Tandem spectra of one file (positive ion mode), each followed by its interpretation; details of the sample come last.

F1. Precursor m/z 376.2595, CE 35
WEAK (<5%): m/z 52.9133; 107.9852; 156.8818; 250.8775; 275.1771 [C16H23N2O2+ (piece *c1cc(NC(=O)C(C)(C)C)cc(NC(=O)C(C)(C)C)c1)]; 309.6769; 328.0204
MEDIUM (5-25%): m/z 57.0701 [C4H9+ (piece *C(C)(C)C)]; 209.1298 [C11H17N2O2+]; 292.2027 [C16H26N3O2+ (piece *Nc1cc(NC(=O)C(C)(C)C)cc(NC(=O)C(C)(C)C)c1)]; 293.1859; 302.1875 [C17H24N3O2+ (loss of C4H10O)]
VERY STRONG (>60%): m/z 376.2610 [C21H34N3O3+ (precursor)]
Annotation: [M+H]+ of C21H33N3O3, probably CC(C)(C)C(=O)Nc1cc(NC(=O)C(C)(C)C)cc(NC(=O)C(C)(C)C)c1. Observed at 2.2 min.
Possible structures for C21H33N3O3 [M+H]+ (probability): CC(C)(C)C(=O)Nc1cc(NC(=O)C(C)(C)C)cc(NC(=O)C(C)(C)C)c1 0.71; other 0.29

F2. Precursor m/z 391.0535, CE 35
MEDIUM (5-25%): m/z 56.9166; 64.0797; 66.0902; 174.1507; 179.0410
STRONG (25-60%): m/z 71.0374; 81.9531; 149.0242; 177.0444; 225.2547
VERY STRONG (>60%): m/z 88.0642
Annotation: Candidate ion formulas, none certain: C16H15N4O4S2+ 0.22. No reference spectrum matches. Observed at 2.3 min.

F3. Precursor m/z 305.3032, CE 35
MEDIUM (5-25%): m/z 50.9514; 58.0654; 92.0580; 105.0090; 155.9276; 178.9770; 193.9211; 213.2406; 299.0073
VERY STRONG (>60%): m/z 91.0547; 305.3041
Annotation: Composition C21H38N+; not identified further. Class: Benzene and substituted derivatives. The selected precursor is its M+1 isotope peak. Observed at 2.3 min.

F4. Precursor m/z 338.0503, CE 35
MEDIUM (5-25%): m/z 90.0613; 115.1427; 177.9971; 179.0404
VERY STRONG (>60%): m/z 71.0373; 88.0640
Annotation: Reads as inorganic or metal-containing ion. This scan alone may not settle the call. Observed at 2.3 min.

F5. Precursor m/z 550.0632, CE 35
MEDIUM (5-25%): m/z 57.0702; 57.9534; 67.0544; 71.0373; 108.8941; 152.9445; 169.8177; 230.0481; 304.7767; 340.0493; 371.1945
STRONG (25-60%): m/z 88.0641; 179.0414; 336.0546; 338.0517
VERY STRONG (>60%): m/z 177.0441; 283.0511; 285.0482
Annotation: No formula scored well. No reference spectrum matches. Observed at 2.3 min.

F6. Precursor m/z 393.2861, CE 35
WEAK (<5%): m/z 88.0638; 209.1292; 275.1768; 292.2033; 293.1871 [C16H25N2O3+]; 358.2500; 377.2646
MEDIUM (5-25%): m/z 57.0703 [C4H9+]; 302.1873
VERY STRONG (>60%): m/z 376.2610 [C21H34N3O3+ (loss of NH3)]
Annotation: Tentatively CC(C)(C)C(=O)Nc1cc(NC(=O)C(C)(C)C)cc(NC(=O)C(C)(C)C)c1 (C21H33N3O3, [M+NH4]+). Class: Benzene and substituted derivatives. Observed at 2.3 min.
Possible structures for C21H33N3O3 [M+NH4]+ (probability): CC(C)(C)C(=O)Nc1cc(NC(=O)C(C)(C)C)cc(NC(=O)C(C)(C)C)c1 0.66; N-[3,5-bis(2-methylbutanoylamino)phenyl]-2-methylbutanamide, CCC(C)C(=O)Nc1cc(NC(=O)C(C)CC)cc(NC(=O)C(C)CC)c1 0.05; other 0.29

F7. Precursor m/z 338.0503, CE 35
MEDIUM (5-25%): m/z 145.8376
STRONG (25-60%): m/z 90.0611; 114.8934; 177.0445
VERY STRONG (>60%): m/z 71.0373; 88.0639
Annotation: Reads as inorganic or metal-containing ion. This scan alone may not settle the call. Observed at 2.4 min.

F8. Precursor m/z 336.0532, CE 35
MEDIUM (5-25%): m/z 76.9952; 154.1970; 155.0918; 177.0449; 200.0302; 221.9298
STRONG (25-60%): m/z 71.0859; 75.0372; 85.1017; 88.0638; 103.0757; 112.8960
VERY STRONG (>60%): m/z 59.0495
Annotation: No formula scored well. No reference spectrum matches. Observed at 2.4 min.

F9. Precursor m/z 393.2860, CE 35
WEAK (<5%): m/z 71.0374; 88.0638; 126.0554; 177.0444; 179.0411; 202.9160; 210.1138; 218.1297; 275.1768; 285.7230; 292.2032; 293.1870 [C16H25N2O3+]; 377.2652
MEDIUM (5-25%): m/z 57.0703 [C4H9+]; 209.1294 [C11H17N2O2+]; 302.1883
VERY STRONG (>60%): m/z 376.2610 [C21H34N3O3+ (loss of NH3)]
Annotation: Tentatively CC(C)(C)C(=O)Nc1cc(NC(=O)C(C)(C)C)cc(NC(=O)C(C)(C)C)c1 (C21H33N3O3, [M+NH4]+). Class: Benzene and substituted derivatives. The spectrum may be mixed. Observed at 2.4 min.
Possible structures for C21H33N3O3 [M+NH4]+ (probability): CC(C)(C)C(=O)Nc1cc(NC(=O)C(C)(C)C)cc(NC(=O)C(C)(C)C)c1 0.65; N-[3,5-bis(2-methylbutanoylamino)phenyl]-2-methylbutanamide, CCC(C)C(=O)Nc1cc(NC(=O)C(C)CC)cc(NC(=O)C(C)CC)c1 0.05; other 0.30

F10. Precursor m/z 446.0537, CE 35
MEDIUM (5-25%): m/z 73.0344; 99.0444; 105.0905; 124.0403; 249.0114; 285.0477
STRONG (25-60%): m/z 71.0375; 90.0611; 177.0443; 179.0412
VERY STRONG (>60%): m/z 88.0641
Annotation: No formula scored well. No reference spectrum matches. Observed at 2.4 min.

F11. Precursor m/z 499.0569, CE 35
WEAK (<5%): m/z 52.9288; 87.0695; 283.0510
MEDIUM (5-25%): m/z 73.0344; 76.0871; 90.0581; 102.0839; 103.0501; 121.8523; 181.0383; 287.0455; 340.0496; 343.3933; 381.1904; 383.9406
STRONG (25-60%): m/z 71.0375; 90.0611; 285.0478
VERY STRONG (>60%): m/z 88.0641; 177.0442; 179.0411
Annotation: No formula scored well. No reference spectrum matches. Observed at 2.4 min.

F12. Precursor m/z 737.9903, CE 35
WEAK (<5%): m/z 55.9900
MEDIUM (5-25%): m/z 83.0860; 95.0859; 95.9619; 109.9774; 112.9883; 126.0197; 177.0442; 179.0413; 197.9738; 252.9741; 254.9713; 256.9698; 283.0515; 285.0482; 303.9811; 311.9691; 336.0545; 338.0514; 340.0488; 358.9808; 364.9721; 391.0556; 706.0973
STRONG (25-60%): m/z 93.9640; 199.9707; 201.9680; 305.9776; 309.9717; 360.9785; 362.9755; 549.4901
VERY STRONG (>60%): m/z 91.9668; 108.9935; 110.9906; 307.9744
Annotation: No formula scored well. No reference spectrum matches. Observed at 2.5 min.

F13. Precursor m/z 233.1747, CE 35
MEDIUM (5-25%): m/z 52.9360; 86.0456; 149.9909; 149.9993; 159.0750; 218.9070; 223.8372
STRONG (25-60%): m/z 59.0494 [C3H7O+]
VERY STRONG (>60%): m/z 57.0339 [C3H5O+]
Annotation: Composition C12H25O4+; not identified further. This scan alone may not settle the call. Observed at 2.5 min.

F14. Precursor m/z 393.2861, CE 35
WEAK (<5%): m/z 71.0372; 88.0642; 90.0609; 125.0712; 126.0554; 179.0410; 218.1291; 275.1764; 292.2030; 293.1869 [C16H25N2O3+]; 377.2654
MEDIUM (5-25%): m/z 57.0703 [C4H9+]; 209.1292 [C11H17N2O2+]; 302.1874
VERY STRONG (>60%): m/z 376.2609 [C21H34N3O3+ (loss of NH3)]
Annotation: Tentatively CC(C)(C)C(=O)Nc1cc(NC(=O)C(C)(C)C)cc(NC(=O)C(C)(C)C)c1 (C21H33N3O3, [M+NH4]+). Class: Benzene and substituted derivatives. Observed at 2.5 min.
Possible structures for C21H33N3O3 [M+NH4]+ (probability): CC(C)(C)C(=O)Nc1cc(NC(=O)C(C)(C)C)cc(NC(=O)C(C)(C)C)c1 0.65; N-[3,5-bis(2-methylbutanoylamino)phenyl]-2-methylbutanamide, CCC(C)C(=O)Nc1cc(NC(=O)C(C)CC)cc(NC(=O)C(C)CC)c1 0.05; other 0.30

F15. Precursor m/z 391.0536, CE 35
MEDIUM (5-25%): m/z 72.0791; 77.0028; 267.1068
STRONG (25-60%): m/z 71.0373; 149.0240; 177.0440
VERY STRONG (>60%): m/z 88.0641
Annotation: Candidate ion formulas, none certain: C13H16N2O10P+ 0.64. The first would be C13H15N2O10P as [M+H]+. Under C13H16N2O10P+: peaks explained: 177.0440 C5H10N2O3P+, 149.0240 C8H5O3+. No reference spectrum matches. Observed at 2.5 min.

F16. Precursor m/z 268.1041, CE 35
WEAK (<5%): m/z 57.0338; 268.1051 [C10H14N5O4+ (precursor)]
VERY STRONG (>60%): m/z 136.0625 [C5H6N5+ protonated adenine]
Annotation: [M+H]+ of C10H13N5O4, probably Adenosine, Nc1ncnc2c1ncn2C1OC(CO)C(O)C1O. This scan alone may not settle the call. Observed at 2.5 min.
Possible structures for C10H13N5O4 [M+H]+ (probability): Adenosine, Nc1ncnc2c1ncn2C1OC(CO)C(O)C1O 0.73; other 0.27

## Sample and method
Organism or sample type: Vibrio cholerae
MS platform: Thermo Fusion Orbitrap
This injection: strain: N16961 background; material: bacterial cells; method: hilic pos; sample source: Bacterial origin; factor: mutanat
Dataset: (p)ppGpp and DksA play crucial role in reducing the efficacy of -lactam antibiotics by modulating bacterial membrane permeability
